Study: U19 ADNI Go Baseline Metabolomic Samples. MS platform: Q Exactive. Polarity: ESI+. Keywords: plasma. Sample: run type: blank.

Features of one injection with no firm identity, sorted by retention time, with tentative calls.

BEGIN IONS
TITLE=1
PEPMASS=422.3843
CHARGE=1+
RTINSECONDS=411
57.034 6 C3H5O+
57.071 34 C4H9+
59.050 19 C3H7O+
64.016 9
69.070 11 C5H9+
71.086 47 C5H11+
80.948 6
83.086 9 C6H11+
85.102 23 C6H13+
87.044 7 C4H7O2+
87.081 8 C5H11O+
89.060 100
90.977 22
95.086 12 C7H11+
97.065 7 C6H9O+
97.102 10 C7H13+
99.081 6 C6H11O+
103.076 12 C5H11O2+
107.071 8 C4H11O3+
109.101 18 C8H13+
111.117 6 C8H15+
121.101 6 C9H13+
123.081 10 C8H11O+
127.112 26 C8H15O+
133.086 45
149.023 41
151.096 10 C6H15O4+
167.034 9
177.112 8
195.122 78 C8H19O5+
239.149 10
271.262 6
310.167 6
337.036 6
352.214 5
371.003 6
END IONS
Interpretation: Ion formula probably C23H52NO5+.

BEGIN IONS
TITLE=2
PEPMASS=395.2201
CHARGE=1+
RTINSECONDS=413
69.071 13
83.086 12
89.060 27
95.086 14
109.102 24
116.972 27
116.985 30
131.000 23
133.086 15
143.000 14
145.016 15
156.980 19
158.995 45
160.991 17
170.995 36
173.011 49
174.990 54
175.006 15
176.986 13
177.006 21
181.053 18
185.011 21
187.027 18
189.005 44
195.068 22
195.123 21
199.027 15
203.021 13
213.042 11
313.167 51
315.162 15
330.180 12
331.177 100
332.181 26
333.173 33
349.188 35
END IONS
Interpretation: Fragments with one fitting formula: 133.086 C6H13O3+, 109.102 C8H13+, 95.086 C7H11+, 89.060 C4H9O2+, 83.086 C6H11+. Often a marker: 133.086 (polyethylene glycol unit), 89.060 (polyethylene glycol unit); isomers are possible.

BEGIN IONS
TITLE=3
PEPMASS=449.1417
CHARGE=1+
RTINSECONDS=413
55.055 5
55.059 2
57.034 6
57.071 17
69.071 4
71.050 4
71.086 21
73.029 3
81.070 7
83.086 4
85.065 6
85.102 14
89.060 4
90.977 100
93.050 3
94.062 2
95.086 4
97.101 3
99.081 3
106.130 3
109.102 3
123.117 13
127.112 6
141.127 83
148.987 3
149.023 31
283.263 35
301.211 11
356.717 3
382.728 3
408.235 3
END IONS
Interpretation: Fragments with one fitting formula: 149.023 C8H5O3+, 141.127 C9H17O+, 127.112 C8H15O+, 123.117 C9H15+, 85.102 C6H13+, 85.065 C5H9O+, 81.070 C6H9+. Often a marker: 149.023 (phthalate); isomers are possible.

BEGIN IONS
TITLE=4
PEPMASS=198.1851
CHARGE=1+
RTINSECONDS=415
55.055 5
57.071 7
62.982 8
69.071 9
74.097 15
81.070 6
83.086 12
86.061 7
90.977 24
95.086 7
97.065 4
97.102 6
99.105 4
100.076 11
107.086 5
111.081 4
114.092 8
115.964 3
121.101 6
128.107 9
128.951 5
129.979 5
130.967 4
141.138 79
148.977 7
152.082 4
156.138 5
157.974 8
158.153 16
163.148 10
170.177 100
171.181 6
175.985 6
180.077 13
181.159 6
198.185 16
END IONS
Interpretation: Ion formula probably C12H24NO+. Some main peaks are unassigned, so the spectrum may be mixed.

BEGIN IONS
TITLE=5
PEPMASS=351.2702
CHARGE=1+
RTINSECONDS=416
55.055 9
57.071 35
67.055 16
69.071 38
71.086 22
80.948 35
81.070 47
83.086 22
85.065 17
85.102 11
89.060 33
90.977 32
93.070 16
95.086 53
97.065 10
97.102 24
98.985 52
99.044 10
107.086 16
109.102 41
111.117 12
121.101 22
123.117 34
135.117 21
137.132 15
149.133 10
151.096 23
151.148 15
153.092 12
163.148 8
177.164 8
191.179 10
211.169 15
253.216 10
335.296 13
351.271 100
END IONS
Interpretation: Fragments with one fitting formula: 151.148 C11H19+, 149.133 C11H17+, 137.132 C10H17+, 135.117 C10H15+, 123.117 C9H15+, 121.101 C9H13+, 111.117 C8H15+, 109.102 C8H13+, 107.086 C8H11+, 99.044 C5H7O2+, 97.102 C7H13+, 97.065 C6H9O+, 95.086 C7H11+, 93.070 C7H9+, 89.060 C4H9O2+, 85.102 C6H13+, 85.065 C5H9O+, 83.086 C6H11+, 81.070 C6H9+, 71.086 C5H11+. Often a marker: 89.060 (polyethylene glycol unit); isomers are possible.

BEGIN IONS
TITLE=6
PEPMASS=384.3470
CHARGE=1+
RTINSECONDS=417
55.055 12 C4H7+
57.071 25 C4H9+
67.055 11 C5H7+
69.071 35 C5H9+
71.086 17 C5H11+
81.070 26 C6H9+
83.086 42 C6H11+
85.102 12 C6H13+
86.061 6 C4H8NO+
93.070 9 C7H9+
95.086 27 C7H11+
97.065 10 C6H9O+
97.102 41 C7H13+
100.076 13 C5H10NO+
107.086 10 C8H11+
109.101 19 C8H13+
111.081 11 C7H11O+
111.117 20 C8H15+
114.092 14 C6H12NO+
121.101 18 C9H13+
123.117 12 C9H15+
125.096 8 C8H13O+
128.107 10 C7H14NO+
135.117 21 C10H15+
137.132 6 C10H17+
139.112 6 C9H15O+
142.123 6 C8H16NO+
149.132 15 C11H17+
163.148 9 C12H19+
177.164 5 C13H21+
303.304 23
304.308 6
321.315 33
322.318 9
338.341 100
339.345 29
END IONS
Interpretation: Ion C23H46NO3+, likely [M+H]+ of C23H45NO3; structure open.

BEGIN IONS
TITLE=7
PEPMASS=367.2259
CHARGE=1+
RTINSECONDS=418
55.055 10 C4H7+
57.071 100 C4H9+
67.055 13 C5H7+
69.071 28 C5H9+
71.086 25 C5H11+
79.055 7 C6H7+
80.948 18
81.070 23 C6H9+
82.074 7
82.945 11
83.086 22 C6H11+
88.076 7
90.977 9
95.086 32 C7H11+
97.065 8 C6H9O+
97.102 28 C7H13+
98.922 6
109.101 25 C8H13+
111.080 7 C7H11O+
121.101 15 C9H13+
123.081 8 C8H11O+
123.117 8 C9H15+
126.163 7
147.041 8
149.133 8 C11H17+
184.889 9
195.123 7
237.091 19 C16H13O2+
254.105 60
293.153 22
294.156 9
311.164 11 C20H23O3+ (C4H8 lost)
349.216 66 C24H29O2+ (H2O lost)
350.220 24
352.214 11
END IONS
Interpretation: Ion formula probably C24H31O3+.

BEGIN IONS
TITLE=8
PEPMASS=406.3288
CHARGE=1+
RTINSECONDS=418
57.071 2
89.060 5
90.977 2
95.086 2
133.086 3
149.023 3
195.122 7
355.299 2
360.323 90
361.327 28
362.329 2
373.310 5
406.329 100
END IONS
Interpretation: Ion formula C23H45NNaO3+; adduct and structure open. Another ion of the same compound would help confirm this.

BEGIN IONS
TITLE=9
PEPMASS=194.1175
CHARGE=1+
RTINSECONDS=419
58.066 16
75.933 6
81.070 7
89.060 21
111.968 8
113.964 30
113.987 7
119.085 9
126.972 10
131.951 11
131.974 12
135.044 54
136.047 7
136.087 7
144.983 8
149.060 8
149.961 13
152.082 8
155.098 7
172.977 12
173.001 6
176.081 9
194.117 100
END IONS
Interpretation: Ion formula C11H16NO2+; adduct and structure open. This scan alone may not settle the call.

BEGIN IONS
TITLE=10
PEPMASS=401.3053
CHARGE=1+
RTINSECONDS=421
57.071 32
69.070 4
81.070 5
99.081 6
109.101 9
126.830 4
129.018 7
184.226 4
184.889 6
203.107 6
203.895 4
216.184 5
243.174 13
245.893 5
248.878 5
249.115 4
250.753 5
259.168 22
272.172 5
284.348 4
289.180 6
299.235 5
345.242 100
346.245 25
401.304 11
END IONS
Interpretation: Fragments with one fitting formula: 109.101 C8H13+, 99.081 C6H11O+.

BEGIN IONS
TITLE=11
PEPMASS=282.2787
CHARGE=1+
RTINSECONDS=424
55.055 14 C4H7+
57.071 29 C4H9+
60.045 13 C2H6NO+
67.055 6 C5H7+
67.971 6
68.989 5
69.071 46 C5H9+
71.086 15 C5H11+
74.987 6
81.070 13 C6H9+
83.086 38 C6H11+
85.065 15 C5H9O+
85.102 14 C6H13+
85.959 7
89.060 10
90.977 65
95.086 17 C7H11+
97.102 26 C7H13+
107.086 9 C8H11+
109.101 16 C8H13+
111.117 8 C8H15+
123.117 10 C9H15+
184.889 10
213.889 9
222.046 7
231.899 7
235.160 7
240.268 28 C16H34N+ (C2H2O lost)
258.897 7
282.279 100 C18H36NO+ precursor
END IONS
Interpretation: Ion formula C18H36NO+; adduct and structure open.
Chance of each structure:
  0.08 CCCCCCC=CCCCCCCCCNC(C)=O as [M+H]+ (in silico)
  0.04 N-[(2S,3R)-3-hydroxyhexadecan-2-yl]acetamide, CCCCCCCCCCCCCC(O)C(C)NC(C)=O as [M+H-H2O]+
  0.88 something else

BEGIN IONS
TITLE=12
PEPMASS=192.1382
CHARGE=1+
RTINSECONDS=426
58.066 10 C3H8N+
59.010 4
87.044 5
107.086 8 C8H11+ (C4H7NO lost)
109.065 5 C7H9O+ (C5H9N lost)
110.071 6
112.087 6
119.049 100 C8H7O+ (C4H11N lost)
120.053 10
123.965 6
128.019 5
133.065 7 C9H9O+ (C3H9N lost)
135.044 33
149.060 6
151.111 5 C10H15O+ (C2H3N lost)
161.917 5
161.924 5
168.946 11
192.138 98 C12H18NO+ precursor
END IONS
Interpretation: [M+H]+ of C12H17NO, probably DEET, CCN(CC)C(=O)c1cccc(C)c1.
Chance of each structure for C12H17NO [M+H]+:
  0.82 DEET, CCN(CC)C(=O)c1cccc(C)c1
  0.04 N,N-diethyl-4-methylbenzamide, CCN(CC)C(=O)c1ccc(C)cc1
  0.14 something else

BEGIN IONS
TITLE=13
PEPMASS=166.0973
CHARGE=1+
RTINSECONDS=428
59.061 6 C2H7N2+
83.061 12 C4H7N2+ (C4H5NO lost)
84.946 4
84.960 5
102.957 3
107.061 5 C6H7N2+ (C2H5NO lost)
109.076 2
124.087 100 C6H10N3+ (C2H2O lost)
125.071 17 C6H9N2O+ (C2H3N lost)
125.082 15
125.090 4
125.972 5
142.967 4
148.087 8 C8H10N3+ (H2O lost)
149.071 7 C8H9N2O+ (NH3 lost)
150.102 3
166.097 54 C8H12N3O+ precursor
END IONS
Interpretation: Ion C8H12N3O+, likely [M+H]+ of C8H11N3O; structure open.
Chance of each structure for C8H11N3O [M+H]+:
  0.09 N-(2,5-dimethylpyrimidin-4-yl)acetamide, CC(=O)Nc1nc(C)ncc1C (in silico)
  0.04 CC(=O)Nc1cnc(C)nc1C (in silico)
  0.04 CC(=O)Nc1nc(C)cnc1C (in silico)
  0.83 something else

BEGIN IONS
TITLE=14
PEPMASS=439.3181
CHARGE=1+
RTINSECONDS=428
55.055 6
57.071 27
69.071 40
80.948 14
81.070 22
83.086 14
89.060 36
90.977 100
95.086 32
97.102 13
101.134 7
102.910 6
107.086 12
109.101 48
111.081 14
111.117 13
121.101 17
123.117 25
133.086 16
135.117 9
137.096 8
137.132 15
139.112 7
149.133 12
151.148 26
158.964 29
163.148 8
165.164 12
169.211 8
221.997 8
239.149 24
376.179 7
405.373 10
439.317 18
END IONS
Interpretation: Fragments with one fitting formula: 165.164 C12H21+, 151.148 C11H19+, 149.133 C11H17+, 139.112 C9H15O+, 137.132 C10H17+, 137.096 C9H13O+, 135.117 C10H15+, 133.086 C6H13O3+, 123.117 C9H15+, 121.101 C9H13+, 111.117 C8H15+, 111.081 C7H11O+, 109.101 C8H13+, 107.086 C8H11+, 97.102 C7H13+, 95.086 C7H11+, 89.060 C4H9O2+, 83.086 C6H11+, 81.070 C6H9+. Often a marker: 133.086 (polyethylene glycol unit), 89.060 (polyethylene glycol unit); isomers are possible.

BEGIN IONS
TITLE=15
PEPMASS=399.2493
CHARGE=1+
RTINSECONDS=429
50.960 2
51.010 2
55.055 9 C4H7+
57.071 14 C4H9+
69.071 6 C5H9+
71.086 4
78.099 3
81.070 5 C6H9+
83.086 9 C6H11+
90.977 4
95.086 5 C7H11+
101.096 7 C6H13O+
124.085 3
168.920 3
175.015 100
176.018 9
184.057 3
184.998 3
193.859 4
199.073 14 C11H12NaO2+
292.982 3
333.313 3
364.329 4
END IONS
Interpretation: Ion formula probably C23H36NaO4+. Another ion of the same compound would help confirm this.

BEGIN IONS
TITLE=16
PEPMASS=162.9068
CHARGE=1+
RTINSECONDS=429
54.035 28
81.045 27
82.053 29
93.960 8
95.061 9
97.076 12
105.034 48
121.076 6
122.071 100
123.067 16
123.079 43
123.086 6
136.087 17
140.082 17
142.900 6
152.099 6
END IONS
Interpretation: Unknown.
